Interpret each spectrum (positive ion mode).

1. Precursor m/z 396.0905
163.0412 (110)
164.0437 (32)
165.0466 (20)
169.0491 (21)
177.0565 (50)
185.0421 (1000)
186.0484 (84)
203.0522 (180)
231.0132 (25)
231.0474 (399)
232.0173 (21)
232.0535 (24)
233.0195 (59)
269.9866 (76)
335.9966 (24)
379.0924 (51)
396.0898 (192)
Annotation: Likely DIMBOA + O-Hex, COc1ccc2c(c1)OC(OC1OC(CO)C(O)C(O)C1O)C(=O)N2O or a close isomer (C15H19NO10, [M+Na]+). A better scan would help confirm this. Retention 1.7 min.
Peak assignments: 396.0898 = C15H19NNaO10+ precursor | 269.9866 = C7H5NNaO9+ | 231.0474 = C7H12NaO7+ | 203.0522 = C6H12NaO6+ | 185.0421 = C6H10NaO5+
Candidates for C15H19NO10 [M+Na]+, with the chance of each: DIMBOA + O-Hex, COc1ccc2c(c1)OC(OC1OC(CO)C(O)C(O)C1O)C(=O)N2O: 79% | none of these: 21%

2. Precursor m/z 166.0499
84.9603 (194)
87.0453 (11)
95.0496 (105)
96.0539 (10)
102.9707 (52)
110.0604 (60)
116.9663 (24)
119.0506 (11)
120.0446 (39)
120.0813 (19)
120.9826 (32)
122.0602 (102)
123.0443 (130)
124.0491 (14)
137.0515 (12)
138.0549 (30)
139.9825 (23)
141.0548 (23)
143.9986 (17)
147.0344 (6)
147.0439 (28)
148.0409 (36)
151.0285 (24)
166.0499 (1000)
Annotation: Ion C8H8NO3+, likely [M+H]+ of C8H7NO3; structure open. A better scan would help confirm this. Retention 1.7 min.
Peak assignments: 166.0499 = C8H8NO3+ precursor | 138.0549 = C7H8NO2+ | 123.0443 = C7H7O2+ | 122.0602 = C7H8NO+ | 120.0446 = C7H6NO+ | 110.0604 = C6H8NO+ | 95.0496 = C6H7O+
Candidates for C8H7NO3 [M+H]+, with the chance of each: Coixol, COc1ccc2nc(O)oc2c1: 26% | 5-methoxy-3H-1,3-benzoxazol-2-one, COc1ccc2oc(=O)[nH]c2c1: 5% | none of these: 69%

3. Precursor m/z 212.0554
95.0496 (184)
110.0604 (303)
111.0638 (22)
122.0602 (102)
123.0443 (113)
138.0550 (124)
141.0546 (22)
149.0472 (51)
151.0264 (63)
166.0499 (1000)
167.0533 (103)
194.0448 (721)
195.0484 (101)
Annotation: Likely DIMBOA, COc1ccc2c(c1)OC(O)C(=O)N2O (C9H9NO5, [M+H]+). Class: Benzoxazines. Retention 1.7 min.
Peak assignments: 194.0448 = C9H8NO4+ | 166.0499 = C8H8NO3+ | 138.0550 = C7H8NO2+ | 123.0443 = C7H7O2+ | 122.0602 = C7H8NO+ | 110.0604 = C6H8NO+ | 95.0496 = C6H7O+
Candidates for C9H9NO5 [M+H]+, with the chance of each: DIMBOA, COc1ccc2c(c1)OC(O)C(=O)N2O: 80% | none of these: 20%

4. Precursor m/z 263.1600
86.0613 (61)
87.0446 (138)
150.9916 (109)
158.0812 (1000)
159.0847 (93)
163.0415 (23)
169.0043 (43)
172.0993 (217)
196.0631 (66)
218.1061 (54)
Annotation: Fragments with one fitting formula: 158.0812 C7H12NO3+, 87.0446 C4H7O2+. Candidate ion formulas, none certain: C11H23N2O5+ 0.32. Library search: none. Retention 1.7 min.

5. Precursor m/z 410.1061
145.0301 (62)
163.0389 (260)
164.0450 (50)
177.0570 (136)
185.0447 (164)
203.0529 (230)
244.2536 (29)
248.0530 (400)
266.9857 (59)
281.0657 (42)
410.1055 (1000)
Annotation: Best ion formula, uncertain: C16H21NNaO10+. Possibly formed in the source. Retention 1.7 min.
Peak assignments: 410.1055 = C16H21NNaO10+ precursor | 281.0657 = C13H13O7+ | 248.0530 = C10H11NNaO5+ | 203.0529 = C6H12NaO6+ | 185.0447 = C8H9O5+ | 177.0570 = C13H7N+• | 163.0389 = C9H7O3+

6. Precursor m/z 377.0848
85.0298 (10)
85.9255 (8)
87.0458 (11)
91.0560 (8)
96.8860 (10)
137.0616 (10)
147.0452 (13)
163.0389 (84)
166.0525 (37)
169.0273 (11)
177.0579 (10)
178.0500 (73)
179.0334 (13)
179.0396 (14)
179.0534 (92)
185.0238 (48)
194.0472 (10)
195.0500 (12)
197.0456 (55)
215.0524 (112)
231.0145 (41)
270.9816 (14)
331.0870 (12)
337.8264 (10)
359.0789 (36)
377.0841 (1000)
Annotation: [M+Na]+ of C16H18O9; best candidate, uncertain: Chlorogenic Acid, O=C(C=Cc1ccc(O)c(O)c1)OC1CC(O)(C(=O)O)CC(O)C1O. A better scan would help confirm this. Retention 1.7 min.
Peak assignments: 377.0841 = C16H18NaO9+ precursor | 231.0145 = C8H7O8+ | 215.0524 = C7H12NaO6+ | 197.0456 = C9H9O5+ | 195.0500 = C6H11O7+ | 179.0334 = C9H7O4+ | 169.0273 = C9H6NaO2+ | 163.0389 = C9H7O3+ | 147.0452 = C9H7O2+
Candidates for C16H18O9 [M+Na]+, with the chance of each: Chlorogenic Acid, O=C(C=Cc1ccc(O)c(O)c1)OC1CC(O)(C(=O)O)CC(O)C1O: 50% | Cryptochlorogenic acid, O=C(C=Cc1ccc(O)c(O)c1)OC1C(O)CC(O)(C(=O)O)CC1O: 12% | 1-Caffeoylquinic acid, O=C(C=Cc1ccc(O)c(O)c1)OC1(C(=O)O)CC(O)C(O)C(O)C1: 5% | O=C(C=Cc1ccc(O)c(O)c1)OC1CC(O)C(C(=O)O)C(O)C1O: 4% | O=C(C=Cc1cccc(O)c1O)OC1C(O)CC(O)(C(=O)O)CC1O: 4% | none of these: 25%

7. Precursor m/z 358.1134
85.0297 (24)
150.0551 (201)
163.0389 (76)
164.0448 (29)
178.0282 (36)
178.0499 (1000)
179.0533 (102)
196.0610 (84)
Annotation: Likely HMBOA + O-Hex, COc1ccc2c(c1)OC(OC1OC(CO)C(O)C(O)C1O)C(=O)N2 or a close isomer (C15H19NO9, [M+H]+). Retention 1.7 min.
Peak assignments: 196.0610 = C9H10NO4+ | 178.0499 = C9H8NO3+ | 163.0389 = C9H7O3+ | 150.0551 = C8H8NO2+
Candidates for C15H19NO9 [M+H]+, with the chance of each: HMBOA + O-Hex, COc1ccc2c(c1)OC(OC1OC(CO)C(O)C(O)C1O)C(=O)N2: 75% | COc1ccc2c(c1)OC(C1OC(CO)C(O)C(O)C1O)C(=O)N2O: 3% | none of these: 22%

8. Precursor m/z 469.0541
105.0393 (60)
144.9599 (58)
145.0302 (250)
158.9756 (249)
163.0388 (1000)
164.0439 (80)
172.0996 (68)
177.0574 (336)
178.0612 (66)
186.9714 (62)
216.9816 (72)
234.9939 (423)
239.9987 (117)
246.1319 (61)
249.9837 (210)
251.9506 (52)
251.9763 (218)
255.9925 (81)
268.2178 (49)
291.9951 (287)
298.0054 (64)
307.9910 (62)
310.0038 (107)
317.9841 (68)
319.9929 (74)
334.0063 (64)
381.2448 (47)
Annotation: Likely calcium adduct ion: CaC18H18N2O9Na+. Retention 1.6 min.

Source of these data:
Organism or sample type: Zea mays
Mass spectrometer: Q-Exactive
Study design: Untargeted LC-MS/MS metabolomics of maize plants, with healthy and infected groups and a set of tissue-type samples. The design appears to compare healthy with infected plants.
Health: healthy
Method: Q-Exactive LC-MS/MS
Project: 3D-Maize I
Tags: Maize, Metabolomics, LC-MS/MS
MassIVE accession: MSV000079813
